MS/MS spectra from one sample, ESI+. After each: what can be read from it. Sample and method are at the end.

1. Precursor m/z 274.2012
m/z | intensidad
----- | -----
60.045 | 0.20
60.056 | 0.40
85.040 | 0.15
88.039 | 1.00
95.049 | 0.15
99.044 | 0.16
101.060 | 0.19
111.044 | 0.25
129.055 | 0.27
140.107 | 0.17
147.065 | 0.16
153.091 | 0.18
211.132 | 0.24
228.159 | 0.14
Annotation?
Best ion formula, uncertain: C14H28NO4+. (p = 0.51). Elutes at 2.5 min.
Chance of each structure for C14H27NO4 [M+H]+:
- Ser-C11:0, CCCCCCCCCCC(=O)NC(CO)C(=O)O (in silico): 12%
- other: 88%
Annotated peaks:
- m/z 60.045 C2H6NO+
- m/z 88.039 C3H6NO2+
- m/z 95.049 C6H7O+
- m/z 99.044 C5H7O2+
- m/z 101.060 C5H9O2+
- m/z 111.044 C6H7O2+
- m/z 129.055 C6H9O3+
- m/z 140.107 C8H14NO+
- m/z 147.065 C6H11O4+
- m/z 211.132 C12H19O3+ loss of C2H9NO
- m/z 228.159 C12H22NO3+ loss of C2H6O

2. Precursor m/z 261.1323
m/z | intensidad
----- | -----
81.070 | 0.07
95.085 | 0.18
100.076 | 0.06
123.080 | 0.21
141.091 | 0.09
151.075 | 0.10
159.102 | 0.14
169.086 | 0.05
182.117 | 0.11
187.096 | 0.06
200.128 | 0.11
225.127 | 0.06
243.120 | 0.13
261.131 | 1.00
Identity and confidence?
Neutral losses: C6H12O6 to 81.070. Low-mass fragments fit 159.102 C8H15O3+, 141.091 C8H13O2+, 123.080 C8H11O+, 100.076 C5H10NO+, 95.085 C7H11+, 81.070 C6H9+. No confident formula. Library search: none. Elutes at 2.5 min.

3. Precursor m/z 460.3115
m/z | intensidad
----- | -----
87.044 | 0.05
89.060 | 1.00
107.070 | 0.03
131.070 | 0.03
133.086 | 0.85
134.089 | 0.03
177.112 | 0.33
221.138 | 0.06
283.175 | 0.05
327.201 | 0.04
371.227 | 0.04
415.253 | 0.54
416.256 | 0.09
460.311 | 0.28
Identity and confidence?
[M+NH4]+ of C20H42O10; best candidate, uncertain: PEG-10EO, CCOCCOCCOCCOCCOCCOCCOCCOCCOCCO. Likely class: Organooxygen compounds. (p = 0.55). Elutes at 2.5 min.
Chance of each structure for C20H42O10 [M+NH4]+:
- PEG-10EO, CCOCCOCCOCCOCCOCCOCCOCCOCCOCCO: 55%
- other: 45%
Annotated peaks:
- m/z 87.044 C4H7O2+
- m/z 89.060 C4H9O2+
- m/z 133.086 C6H13O3+
- m/z 177.112 C8H17O4+
- m/z 221.138 C10H21O5+
- m/z 283.175 C12H27O7+
- m/z 327.201 C14H31O8+
- m/z 415.253 C18H39O10+ loss of C2H7N
- m/z 460.311 precursor

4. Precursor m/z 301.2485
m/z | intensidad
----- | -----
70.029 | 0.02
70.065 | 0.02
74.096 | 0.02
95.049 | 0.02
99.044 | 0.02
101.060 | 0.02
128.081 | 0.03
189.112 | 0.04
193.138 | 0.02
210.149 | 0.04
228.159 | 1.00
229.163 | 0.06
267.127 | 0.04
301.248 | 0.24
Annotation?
Ranked ion formulas (unconfirmed): C16H33N2O3+ (score 0.23, explains 57%). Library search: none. Elutes at 2.5 min.

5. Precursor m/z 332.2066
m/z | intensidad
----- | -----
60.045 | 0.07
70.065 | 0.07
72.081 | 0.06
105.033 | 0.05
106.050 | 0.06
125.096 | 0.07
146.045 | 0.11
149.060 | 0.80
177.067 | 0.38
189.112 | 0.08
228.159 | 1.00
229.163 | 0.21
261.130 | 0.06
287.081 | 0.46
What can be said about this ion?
Low-mass fragments fit 146.045 C5H8NO4+, 125.096 C8H13O+, 106.050 C3H8NO3+, 72.081 C4H10N+, 70.065 C4H8N+, 60.045 C2H6NO+. No confident formula. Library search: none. Elutes at 2.5 min.

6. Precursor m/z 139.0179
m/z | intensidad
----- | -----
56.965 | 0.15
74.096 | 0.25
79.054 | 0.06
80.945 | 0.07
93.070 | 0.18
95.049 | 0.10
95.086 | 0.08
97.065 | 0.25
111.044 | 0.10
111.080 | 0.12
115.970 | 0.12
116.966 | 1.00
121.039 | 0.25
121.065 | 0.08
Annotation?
No confident formula. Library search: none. Elutes at 2.5 min.

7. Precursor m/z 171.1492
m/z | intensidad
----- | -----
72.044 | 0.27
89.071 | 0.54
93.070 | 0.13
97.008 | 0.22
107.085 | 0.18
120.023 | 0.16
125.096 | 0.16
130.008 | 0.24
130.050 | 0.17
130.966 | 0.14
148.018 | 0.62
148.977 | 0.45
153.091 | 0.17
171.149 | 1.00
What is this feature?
Best ion formula, uncertain: C9H19N2O+. This scan alone may not settle the call. Elutes at 2.5 min.

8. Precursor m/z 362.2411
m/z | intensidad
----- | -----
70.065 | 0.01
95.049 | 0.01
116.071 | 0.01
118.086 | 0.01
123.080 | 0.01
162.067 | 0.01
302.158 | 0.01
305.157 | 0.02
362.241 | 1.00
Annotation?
Low-mass fragments fit 123.080 C8H11O+, 118.086 C5H12NO2+, 116.071 C5H10NO2+, 95.049 C6H7O+, 70.065 C4H8N+. No confident formula. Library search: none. Elutes at 2.5 min.

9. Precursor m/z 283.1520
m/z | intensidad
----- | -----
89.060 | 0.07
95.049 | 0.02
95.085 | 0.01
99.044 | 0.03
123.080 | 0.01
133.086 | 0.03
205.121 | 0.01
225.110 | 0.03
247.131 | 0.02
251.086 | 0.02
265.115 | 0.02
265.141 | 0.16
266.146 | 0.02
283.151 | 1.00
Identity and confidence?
Neutral losses: H2O to 265.141, 2 H2O to 247.131. Low-mass fragments fit 133.086 C6H13O3+, 123.080 C8H11O+, 99.044 C5H7O2+, 95.085 C7H11+, 95.049 C6H7O+, 89.060 C4H9O2+. No confident formula. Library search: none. Elutes at 2.5 min.

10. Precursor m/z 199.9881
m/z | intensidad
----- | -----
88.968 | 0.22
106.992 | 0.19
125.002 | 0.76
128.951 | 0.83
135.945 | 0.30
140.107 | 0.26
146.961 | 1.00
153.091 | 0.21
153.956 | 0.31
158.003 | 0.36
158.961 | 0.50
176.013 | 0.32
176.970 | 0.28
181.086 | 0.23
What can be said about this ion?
Probably not a sample metabolite as such: iron adduct ion, FeC5H8N2O3+. (p = 0.95). Elutes at 2.6 min.

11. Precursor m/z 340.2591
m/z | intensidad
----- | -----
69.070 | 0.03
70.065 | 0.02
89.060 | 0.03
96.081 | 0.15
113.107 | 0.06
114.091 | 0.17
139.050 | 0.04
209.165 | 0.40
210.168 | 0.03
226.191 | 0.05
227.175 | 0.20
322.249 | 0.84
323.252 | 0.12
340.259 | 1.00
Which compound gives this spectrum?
[M+H]+ of C18H33N3O3, probably O=C1CCCCCNC(=O)CCCCCNC(=O)CCCCCN1. Likely class: Lactams. (p = 0.73). Elutes at 2.6 min.
Chance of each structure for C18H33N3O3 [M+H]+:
- O=C1CCCCCNC(=O)CCCCCNC(=O)CCCCCN1: 73%
- other: 27%
Annotated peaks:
- m/z 96.081 C6H10N+
- m/z 113.107 C6H13N2+
- m/z 114.091 C6H12NO+
- m/z 139.050 C6H7N2O2+
- m/z 209.165 C12H21N2O+
- m/z 226.191 C12H24N3O+
- m/z 227.175 C12H23N2O2+
- m/z 322.249 C18H32N3O2+ loss of H2O
- m/z 340.259 precursor

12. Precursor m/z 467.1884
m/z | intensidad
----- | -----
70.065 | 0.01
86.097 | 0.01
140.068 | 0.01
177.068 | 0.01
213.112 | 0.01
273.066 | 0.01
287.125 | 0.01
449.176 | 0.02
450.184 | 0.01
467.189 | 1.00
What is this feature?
Neutral losses: C6H12O6 to 287.125. Low-mass fragments fit 86.097 C5H12N+, 70.065 C4H8N+. No confident formula. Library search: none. Elutes at 2.6 min.

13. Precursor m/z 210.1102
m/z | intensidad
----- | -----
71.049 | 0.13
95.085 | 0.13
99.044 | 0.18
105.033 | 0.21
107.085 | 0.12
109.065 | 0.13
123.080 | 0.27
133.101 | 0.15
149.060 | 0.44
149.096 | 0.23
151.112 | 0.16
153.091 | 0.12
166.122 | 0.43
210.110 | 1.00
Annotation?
The ion is C9H17NNaO3+. Another ion of the same compound would help confirm this. (p = 0.93). Elutes at 2.6 min.
Annotated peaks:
- m/z 71.049 C4H7O+
- m/z 95.085 C7H11+
- m/z 99.044 C5H7O2+
- m/z 105.033 C7H5O+
- m/z 107.085 C8H11+
- m/z 109.065 C7H9O+
- m/z 123.080 C8H11O+ loss of CH6NNaO2
- m/z 153.091 C9H13O2+ loss of H4NNaO
- m/z 210.110 precursor

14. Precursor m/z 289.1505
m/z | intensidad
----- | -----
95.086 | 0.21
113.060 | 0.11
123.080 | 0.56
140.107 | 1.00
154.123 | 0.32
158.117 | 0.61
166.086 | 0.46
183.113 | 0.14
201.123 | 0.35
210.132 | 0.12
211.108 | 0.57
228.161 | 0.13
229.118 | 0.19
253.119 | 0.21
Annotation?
Low-mass fragments fit 158.117 C8H16NO2+, 154.123 C9H16NO+, 140.107 C8H14NO+, 123.080 C8H11O+, 113.060 C6H9O2+, 95.086 C7H11+. Ranked ion formulas (unconfirmed): C11H21N4O5+ (score 0.35, explains 85%). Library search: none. Elutes at 2.6 min.

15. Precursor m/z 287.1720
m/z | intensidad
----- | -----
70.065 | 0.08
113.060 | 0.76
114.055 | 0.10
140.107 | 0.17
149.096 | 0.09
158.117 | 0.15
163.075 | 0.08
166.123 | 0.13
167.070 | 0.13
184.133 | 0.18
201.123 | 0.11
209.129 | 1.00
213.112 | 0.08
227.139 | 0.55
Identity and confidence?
Low-mass fragments fit 166.123 C10H16NO+, 158.117 C8H16NO2+, 149.096 C10H13O+, 140.107 C8H14NO+, 114.055 C5H8NO2+, 113.060 C6H9O2+, 70.065 C4H8N+. Ranked ion formulas (unconfirmed): C12H23N4O4+ (score 0.08, explains 100%). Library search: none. Elutes at 2.6 min.

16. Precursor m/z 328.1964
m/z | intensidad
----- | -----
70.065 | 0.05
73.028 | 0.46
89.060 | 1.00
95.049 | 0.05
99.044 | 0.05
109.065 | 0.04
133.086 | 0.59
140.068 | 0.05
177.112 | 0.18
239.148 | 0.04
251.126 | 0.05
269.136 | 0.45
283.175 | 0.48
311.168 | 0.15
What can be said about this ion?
[M+NH4]+ of C13H26O8, probably O=COCCOCCOCCOCCOCCOCCO. Likely class: Carboxylic acids and derivatives. (p = 0.72). Elutes at 2.6 min.
Chance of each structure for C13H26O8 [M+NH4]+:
- O=COCCOCCOCCOCCOCCOCCO: 72%
- other: 28%
Annotated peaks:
- m/z 73.028 C3H5O2+
- m/z 89.060 C4H9O2+ (piece *CCOCCO)
- m/z 95.049 C6H7O+
- m/z 99.044 C5H7O2+
- m/z 109.065 C7H9O+
- m/z 133.086 C6H13O3+ (piece *CCOCCOCCO)
- m/z 177.112 C8H17O4+ (piece *CCOCCOCCOCCO)
- m/z 283.175 C12H27O7+ loss of CH3NO

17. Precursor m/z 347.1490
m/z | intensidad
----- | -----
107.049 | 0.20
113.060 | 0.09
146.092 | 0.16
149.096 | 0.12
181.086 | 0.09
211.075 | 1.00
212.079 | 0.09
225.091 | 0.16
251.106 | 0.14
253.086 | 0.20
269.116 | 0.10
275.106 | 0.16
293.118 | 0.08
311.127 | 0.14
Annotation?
[M+H]+ of C19H22O6; a weak lead is Oc1ccc2cc1-c1cc(ccc1O)CC(O)C(O)CC(O)C(O)C2 or something close to it. (p = 0.51). Elutes at 2.6 min.
Chance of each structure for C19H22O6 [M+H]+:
- Oc1ccc2cc1-c1cc(ccc1O)CC(O)C(O)CC(O)C(O)C2: 35%
- Oc1ccc2cc1-c1cc(ccc1O)CC(O)C(O)C(O)CC(O)C2: 8%
- other: 57%
Annotated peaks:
- m/z 107.049 C7H7O+
- m/z 113.060 C6H9O2+
- m/z 149.096 C10H13O+
- m/z 181.086 C10H13O3+
- m/z 211.075 C14H11O2+
- m/z 225.091 C15H13O2+
- m/z 251.106 C17H15O2+ loss of C2H8O4
- m/z 253.086 C16H13O3+ loss of C3H10O3
- m/z 269.116 C17H17O3+ loss of C2H6O3
- m/z 275.106 C19H15O2+ loss of H8O4
- m/z 293.118 C19H17O3+ loss of 3 H2O
- m/z 311.127 C19H19O4+ loss of 2 H2O

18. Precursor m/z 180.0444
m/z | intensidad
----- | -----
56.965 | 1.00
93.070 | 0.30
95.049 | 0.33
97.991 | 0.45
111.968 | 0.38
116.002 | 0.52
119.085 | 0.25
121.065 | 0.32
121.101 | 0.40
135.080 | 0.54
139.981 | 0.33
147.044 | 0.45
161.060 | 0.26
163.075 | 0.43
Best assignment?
No confident formula. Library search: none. Elutes at 2.6 min.

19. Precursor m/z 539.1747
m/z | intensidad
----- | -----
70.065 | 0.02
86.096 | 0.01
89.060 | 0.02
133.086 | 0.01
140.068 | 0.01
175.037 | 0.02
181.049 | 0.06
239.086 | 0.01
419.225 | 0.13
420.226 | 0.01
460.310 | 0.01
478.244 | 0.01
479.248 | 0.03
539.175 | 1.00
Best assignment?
Low-mass fragments fit 133.086 C6H13O3+, 89.060 C4H9O2+, 86.096 C5H12N+, 70.065 C4H8N+. No confident formula. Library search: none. Elutes at 2.7 min.

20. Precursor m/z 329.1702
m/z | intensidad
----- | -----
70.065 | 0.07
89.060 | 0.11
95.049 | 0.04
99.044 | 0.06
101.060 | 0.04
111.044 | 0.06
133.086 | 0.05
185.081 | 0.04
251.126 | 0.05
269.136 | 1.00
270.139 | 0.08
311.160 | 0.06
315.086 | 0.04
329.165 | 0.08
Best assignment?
Best ion formula, uncertain: C15H25N2O6+. This scan alone may not settle the call. Elutes at 2.7 min.

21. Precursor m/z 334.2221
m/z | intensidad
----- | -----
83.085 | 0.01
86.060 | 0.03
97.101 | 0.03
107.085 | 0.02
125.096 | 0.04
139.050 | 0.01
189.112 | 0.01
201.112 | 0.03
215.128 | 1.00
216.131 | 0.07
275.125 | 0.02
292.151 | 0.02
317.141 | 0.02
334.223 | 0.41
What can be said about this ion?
Ranked ion formulas (unconfirmed): C16H32NO6+ (score 0.75, explains 78%). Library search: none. Elutes at 2.7 min.

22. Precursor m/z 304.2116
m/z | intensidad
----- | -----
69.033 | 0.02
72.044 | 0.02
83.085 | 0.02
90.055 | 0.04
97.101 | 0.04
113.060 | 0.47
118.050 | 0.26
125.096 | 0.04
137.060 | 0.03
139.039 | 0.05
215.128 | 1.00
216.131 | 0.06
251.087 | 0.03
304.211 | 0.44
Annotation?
Best ion formula, uncertain: C15H30NO5+. This scan alone may not settle the call. (p = 0.74). Elutes at 2.7 min.
Annotated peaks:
- m/z 113.060 C6H9O2+
- m/z 118.050 C4H8NO3+
- m/z 125.096 C8H13O+
- m/z 139.039 C7H7O3+
- m/z 215.128 C11H19O4+ loss of C4H11NO
- m/z 304.211 precursor

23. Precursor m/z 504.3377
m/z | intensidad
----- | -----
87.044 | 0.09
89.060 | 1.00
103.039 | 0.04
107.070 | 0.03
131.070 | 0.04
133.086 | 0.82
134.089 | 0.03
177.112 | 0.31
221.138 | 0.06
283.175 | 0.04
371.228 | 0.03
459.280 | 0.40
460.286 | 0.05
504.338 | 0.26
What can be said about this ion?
[M+NH4]+ of C22H46O11; best candidate, uncertain: CCOCCOCCOCCOCCOCCOCCOCCOCCOCCOCCO. Likely class: Organooxygen compounds. (p = 0.64). Elutes at 2.7 min.
Chance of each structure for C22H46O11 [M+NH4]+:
- CCOCCOCCOCCOCCOCCOCCOCCOCCOCCOCCO: 64%
- OCCOCCOCCOCCOCCCCOCCOCCOCCOCCOCCO: 3%
- other: 33%
Annotated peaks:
- m/z 87.044 C4H7O2+
- m/z 89.060 C4H9O2+
- m/z 131.070 C6H11O3+
- m/z 133.086 C6H13O3+
- m/z 177.112 C8H17O4+
- m/z 221.138 C10H21O5+
- m/z 459.280 C20H43O11+ loss of C2H7N
- m/z 504.338 precursor

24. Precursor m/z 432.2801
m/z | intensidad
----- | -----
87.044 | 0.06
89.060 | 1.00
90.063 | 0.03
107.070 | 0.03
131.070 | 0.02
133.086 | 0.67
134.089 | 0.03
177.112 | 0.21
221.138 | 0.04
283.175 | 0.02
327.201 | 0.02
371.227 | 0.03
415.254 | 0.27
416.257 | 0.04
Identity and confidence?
[M+NH4]+ of C18H38O10, probably Nonaethylene glycol, OCCOCCOCCOCCOCCOCCOCCOCCOCCO. Likely class: Organooxygen compounds. (p = 0.88). Elutes at 2.7 min.
Chance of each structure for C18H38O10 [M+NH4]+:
- Nonaethylene glycol, OCCOCCOCCOCCOCCOCCOCCOCCOCCO: 88%
- other: 12%
Annotated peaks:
- m/z 87.044 C4H7O2+
- m/z 89.060 C4H9O2+ (piece *CCOCCO)
- m/z 133.086 C6H13O3+ (piece *CCOCCOCCO)
- m/z 177.112 C8H17O4+ (piece *CCOCCOCCOCCO)
- m/z 415.254 C18H39O10+ loss of NH3

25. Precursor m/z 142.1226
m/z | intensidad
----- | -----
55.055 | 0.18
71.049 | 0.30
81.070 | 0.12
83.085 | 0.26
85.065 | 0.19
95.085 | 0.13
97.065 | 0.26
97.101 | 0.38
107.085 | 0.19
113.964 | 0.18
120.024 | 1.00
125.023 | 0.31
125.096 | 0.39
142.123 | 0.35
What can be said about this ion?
The ion is C8H16NO+. Possibly formed in the source. (p = 0.93). Elutes at 2.7 min.
Annotated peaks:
- m/z 55.055 C4H7+ loss of C4H9NO
- m/z 71.049 C4H7O+ loss of C4H9N
- m/z 81.070 C6H9+ loss of C2H7NO
- m/z 83.085 C6H11+ loss of C2H5NO
- m/z 85.065 C5H9O+ loss of C3H7N
- m/z 95.085 C7H11+ loss of CH5NO
- m/z 97.065 C6H9O+ loss of C2H7N
- m/z 97.101 C7H13+ loss of CH3NO
- m/z 107.085 C8H11+ loss of H2O + NH3
- m/z 125.096 C8H13O+ loss of NH3
- m/z 142.123 precursor

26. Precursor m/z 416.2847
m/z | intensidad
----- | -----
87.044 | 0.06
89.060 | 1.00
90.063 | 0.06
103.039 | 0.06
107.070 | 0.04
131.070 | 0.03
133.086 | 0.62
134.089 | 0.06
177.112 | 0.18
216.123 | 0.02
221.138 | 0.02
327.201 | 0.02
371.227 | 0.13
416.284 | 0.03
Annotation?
Ion C18H42NO9+, likely [M+NH4]+ of C18H38O9; structure open. Likely class: Organooxygen compounds. (p = 0.84). Elutes at 2.7 min.
Chance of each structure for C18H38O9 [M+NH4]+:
- 3,6,9,12,15,18,21,24-octaoxahexacosan-1-ol, CCOCCOCCOCCOCCOCCOCCOCCOCCO: 41%
- other: 59%
Annotated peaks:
- m/z 87.044 C4H7O2+
- m/z 89.060 C4H9O2+
- m/z 103.039 C4H7O3+
- m/z 133.086 C6H13O3+
- m/z 177.112 C8H17O4+
- m/z 371.227 C16H35O9+ loss of C2H7N
- m/z 416.284 precursor

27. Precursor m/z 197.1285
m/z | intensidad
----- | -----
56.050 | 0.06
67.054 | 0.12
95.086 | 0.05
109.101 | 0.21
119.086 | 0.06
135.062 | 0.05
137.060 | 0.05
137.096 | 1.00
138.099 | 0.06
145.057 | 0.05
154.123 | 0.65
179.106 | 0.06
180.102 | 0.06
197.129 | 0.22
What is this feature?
Ion C10H17N2O2+, likely [M+H]+ of C10H16N2O2; structure open. (p = 0.82). Elutes at 2.8 min.
Annotated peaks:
- m/z 56.050 C3H6N+
- m/z 67.054 C5H7+
- m/z 95.086 C7H11+
- m/z 109.101 C8H13+ loss of C2H4N2O2
- m/z 119.086 C9H11+ loss of CH6N2O2
- m/z 137.060 C8H9O2+ loss of C2H8N2
- m/z 137.096 C9H13O+ loss of CH4N2O
- m/z 154.123 C9H16NO+ loss of HNCO
- m/z 180.102 C10H14NO2+ loss of NH3
- m/z 197.129 precursor

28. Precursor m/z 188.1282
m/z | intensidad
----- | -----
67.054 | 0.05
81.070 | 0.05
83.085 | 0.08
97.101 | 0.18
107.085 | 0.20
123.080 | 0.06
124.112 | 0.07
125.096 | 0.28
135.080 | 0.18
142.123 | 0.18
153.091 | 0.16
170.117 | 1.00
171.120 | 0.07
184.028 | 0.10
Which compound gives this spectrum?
[M+H]+ of C9H17NO3; best candidate, uncertain: 9-amino-9-oxononanoic acid, NC(=O)CCCCCCCC(=O)O. Likely class: Fatty Acyls. (p = 0.51). Elutes at 2.8 min.
Chance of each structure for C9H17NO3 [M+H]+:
- 9-amino-9-oxononanoic acid, NC(=O)CCCCCCCC(=O)O: 51%
- 8-amino-7-oxononanoic acid, CC(N)C(=O)CCCCCC(=O)O: 7%
- 8-amino-2-methyl-8-oxooctanoic acid, CC(CCCCCC(N)=O)C(=O)O: 5%
- other: 37%
Annotated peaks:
- m/z 67.054 C5H7+
- m/z 81.070 C6H9+
- m/z 83.085 C6H11+
- m/z 97.101 C7H13+ loss of C2H5NO3
- m/z 107.085 C8H11+ loss of CH7NO3
- m/z 123.080 C8H11O+ loss of CH7NO2
- m/z 124.112 C8H14N+ loss of CH2O2 + H2O
- m/z 125.096 C8H13O+ loss of CH5NO2
- m/z 135.080 C9H11O+ loss of 2 H2O + NH3
- m/z 142.123 C8H16NO+ loss of CH2O2
- m/z 153.091 C9H13O2+ loss of H2O + NH3
- m/z 170.117 C9H16NO2+ loss of H2O

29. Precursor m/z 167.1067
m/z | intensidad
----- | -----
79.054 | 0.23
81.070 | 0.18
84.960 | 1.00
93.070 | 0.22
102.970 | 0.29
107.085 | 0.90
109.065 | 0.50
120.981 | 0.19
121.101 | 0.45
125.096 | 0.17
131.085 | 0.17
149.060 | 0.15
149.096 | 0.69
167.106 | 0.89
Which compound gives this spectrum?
Neutral losses: H2O to 149.096, C2H2O to 125.096, CH2O2 to 121.101, C2H4O2 to 107.085. Low-mass fragments fit 149.096 C10H13O+, 125.096 C8H13O+, 121.101 C9H13+, 109.065 C7H9O+, 107.085 C8H11+, 93.070 C7H9+, 81.070 C6H9+, 79.054 C6H7+. No confident formula. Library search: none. Elutes at 2.8 min.

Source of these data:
Source given for the study: built environment
MS platform: Q Exactive
Extract: 50% ethanol
Surface location: stair_handrail
Material: metal surface swab
Method: C18 positive ESI Q Exactive Plus
Setting: office building
Data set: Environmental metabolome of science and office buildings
